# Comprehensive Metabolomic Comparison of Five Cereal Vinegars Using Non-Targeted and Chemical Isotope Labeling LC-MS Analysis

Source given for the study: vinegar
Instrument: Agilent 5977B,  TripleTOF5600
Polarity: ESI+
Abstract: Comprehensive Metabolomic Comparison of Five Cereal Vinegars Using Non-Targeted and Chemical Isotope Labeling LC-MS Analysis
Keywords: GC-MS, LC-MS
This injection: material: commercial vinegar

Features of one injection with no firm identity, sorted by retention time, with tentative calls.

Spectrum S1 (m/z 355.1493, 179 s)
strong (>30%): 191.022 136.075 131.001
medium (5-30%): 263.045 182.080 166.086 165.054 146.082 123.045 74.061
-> Tentative composition C16H23N2O7+. This ion alone may not settle the call. Confidence 0.51.

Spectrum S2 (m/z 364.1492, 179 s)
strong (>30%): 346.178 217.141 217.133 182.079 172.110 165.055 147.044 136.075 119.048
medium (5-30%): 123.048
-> Tentative composition C17H22N3O6+. A better scan would help confirm this. Confidence 0.70.

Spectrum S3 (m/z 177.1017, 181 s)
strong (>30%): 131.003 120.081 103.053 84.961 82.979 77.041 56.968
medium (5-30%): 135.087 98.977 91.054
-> Tentative composition C10H13N2O+. A better scan would help confirm this. Much of the strong signal is not assigned to this ion.

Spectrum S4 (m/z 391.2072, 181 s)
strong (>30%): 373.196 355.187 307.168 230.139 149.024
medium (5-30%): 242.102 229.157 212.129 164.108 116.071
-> Ion C17H31N2O8+, likely [M+H]+ of C17H30N2O8; structure open. Confidence 0.97.
Ranked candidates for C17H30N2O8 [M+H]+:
  CC(C)CC(NCC(=O)C(O)C(O)C(O)CO)C(=O)N1CCCC1C(=O)O (in silico) (0.15)
  none of these (0.85)

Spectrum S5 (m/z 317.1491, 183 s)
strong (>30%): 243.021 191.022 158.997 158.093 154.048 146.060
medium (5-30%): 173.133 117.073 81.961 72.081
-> Low-mass fragments fit 173.133 C13H17+, 72.081 C4H10N+.

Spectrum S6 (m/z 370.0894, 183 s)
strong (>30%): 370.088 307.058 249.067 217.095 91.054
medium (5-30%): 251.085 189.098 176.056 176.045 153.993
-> Low-mass fragments fit 91.054 C7H7+. Often a marker: 91.054 (benzyl or tropylium); isomers are possible.

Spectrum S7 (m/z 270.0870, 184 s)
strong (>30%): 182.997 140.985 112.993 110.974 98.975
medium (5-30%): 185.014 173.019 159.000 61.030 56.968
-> No annotation.

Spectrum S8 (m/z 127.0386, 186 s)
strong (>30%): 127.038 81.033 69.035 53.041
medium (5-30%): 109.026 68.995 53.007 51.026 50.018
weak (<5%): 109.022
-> Ion formula C6H7O3+; adduct and structure open. May be an in-source fragment.

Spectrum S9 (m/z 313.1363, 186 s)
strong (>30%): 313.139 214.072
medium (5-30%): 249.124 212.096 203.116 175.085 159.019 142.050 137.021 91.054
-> Ion C12H22N2NaO6+, likely [M+Na]+ of C12H22N2O6; structure open. Class: Carboxylic acids and derivatives. This ion alone may not settle the call. Confidence 0.74.

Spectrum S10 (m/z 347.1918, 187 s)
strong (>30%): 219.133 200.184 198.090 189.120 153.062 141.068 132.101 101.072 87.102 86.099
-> No confident match or formula.

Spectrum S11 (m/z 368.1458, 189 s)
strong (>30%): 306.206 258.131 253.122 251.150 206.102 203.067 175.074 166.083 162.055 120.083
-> Not annotated.

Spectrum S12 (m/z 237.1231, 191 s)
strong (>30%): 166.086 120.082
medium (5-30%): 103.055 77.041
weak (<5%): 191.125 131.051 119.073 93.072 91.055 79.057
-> Tentative composition C12H17N2O3+. This ion alone may not settle the call.

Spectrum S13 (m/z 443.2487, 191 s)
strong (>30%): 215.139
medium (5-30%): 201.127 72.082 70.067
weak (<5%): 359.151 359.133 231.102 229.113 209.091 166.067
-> Ion C20H35N4O7+, likely [M+H]+ of C20H34N4O7; structure open. A better scan would help confirm this. Confidence 0.88.
Ranked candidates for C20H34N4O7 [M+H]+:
  CC(C)C(NC(=O)C1CCCN1C(=O)C(NC(=O)C(N)CCC(=O)O)C(C)C)C(=O)O (in silico) (0.16)
  none of these (0.84)

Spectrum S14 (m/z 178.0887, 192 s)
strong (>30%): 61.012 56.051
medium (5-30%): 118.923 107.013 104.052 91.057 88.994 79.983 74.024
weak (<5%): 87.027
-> Fragment formulas: 91.057 C4H11S+, 74.024 C2H4NO2+. Ion C7H16NO2S+, likely [M+H]+ of C7H15NO2S; structure open.

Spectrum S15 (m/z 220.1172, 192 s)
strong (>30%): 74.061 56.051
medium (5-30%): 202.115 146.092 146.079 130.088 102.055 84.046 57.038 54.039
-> Ion C9H18NO5+, likely [M+H]+ of C9H17NO5; structure open. Much of the strong signal is not assigned to this ion.

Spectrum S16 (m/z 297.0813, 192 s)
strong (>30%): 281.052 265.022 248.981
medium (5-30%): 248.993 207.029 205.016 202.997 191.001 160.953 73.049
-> Reads as siloxane background ion. Confidence 0.95.

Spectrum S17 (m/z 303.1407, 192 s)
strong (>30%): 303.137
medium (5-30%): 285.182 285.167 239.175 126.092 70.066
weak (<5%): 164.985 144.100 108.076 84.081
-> Low-mass fragments fit 84.081 C5H10N+. Often a marker: 84.081 (lysine or pipecolate immonium); isomers are possible.

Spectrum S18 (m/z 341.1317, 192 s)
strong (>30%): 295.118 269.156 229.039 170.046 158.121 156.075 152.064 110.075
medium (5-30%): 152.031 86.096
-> No confident match or formula.

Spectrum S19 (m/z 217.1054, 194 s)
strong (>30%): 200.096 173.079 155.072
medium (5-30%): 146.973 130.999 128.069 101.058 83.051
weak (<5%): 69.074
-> Tentative composition C9H14N4NaO+.

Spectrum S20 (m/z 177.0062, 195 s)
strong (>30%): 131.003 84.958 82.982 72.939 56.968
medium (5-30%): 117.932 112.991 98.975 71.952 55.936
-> Reads as inorganic or metal-containing ion. Confidence 0.80.

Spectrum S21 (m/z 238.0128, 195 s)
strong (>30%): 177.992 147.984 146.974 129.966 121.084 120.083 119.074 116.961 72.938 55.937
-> Reads as inorganic or metal-containing ion. Confidence 0.65.

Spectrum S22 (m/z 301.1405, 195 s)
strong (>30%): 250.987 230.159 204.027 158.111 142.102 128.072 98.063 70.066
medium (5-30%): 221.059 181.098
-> Precursor loses C8H13NO5 to 98.063. Low-mass fragments fit 70.066 C4H8N+. Often a marker: 70.066 (proline immonium); isomers are possible.

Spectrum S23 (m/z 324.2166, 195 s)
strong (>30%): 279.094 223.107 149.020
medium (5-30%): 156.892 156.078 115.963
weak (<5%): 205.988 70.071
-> Tentative composition C18H30NO4+. Much of the strong signal is not assigned to this ion.

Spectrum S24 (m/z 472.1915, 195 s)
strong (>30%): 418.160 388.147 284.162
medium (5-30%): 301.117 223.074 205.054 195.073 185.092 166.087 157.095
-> Precursor loses 3 H2O to 418.160.

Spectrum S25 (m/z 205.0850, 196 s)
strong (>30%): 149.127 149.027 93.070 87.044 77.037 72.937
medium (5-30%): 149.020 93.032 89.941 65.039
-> Tentative composition C12H13O3+. The call may need more than this one scan. Much of the strong signal is not assigned to this ion.

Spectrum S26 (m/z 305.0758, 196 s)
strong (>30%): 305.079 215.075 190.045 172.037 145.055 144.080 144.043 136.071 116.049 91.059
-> Low-mass fragments fit 116.049 C8H6N+.

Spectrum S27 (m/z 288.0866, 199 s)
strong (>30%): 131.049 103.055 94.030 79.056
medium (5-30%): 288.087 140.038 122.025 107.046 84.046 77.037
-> Unknown.

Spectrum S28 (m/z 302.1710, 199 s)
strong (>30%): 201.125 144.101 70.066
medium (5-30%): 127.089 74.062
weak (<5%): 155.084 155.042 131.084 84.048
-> Ion formula C13H24N3O5+; adduct and structure open. This ion alone may not settle the call.

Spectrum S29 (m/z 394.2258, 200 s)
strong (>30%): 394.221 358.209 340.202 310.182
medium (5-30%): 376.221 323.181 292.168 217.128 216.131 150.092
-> Low-mass fragments fit 150.092 C9H12NO+.

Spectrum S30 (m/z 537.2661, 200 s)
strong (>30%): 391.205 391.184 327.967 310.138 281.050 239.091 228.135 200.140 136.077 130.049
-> Tentative composition C24H37N6O8+. Confidence 0.64.
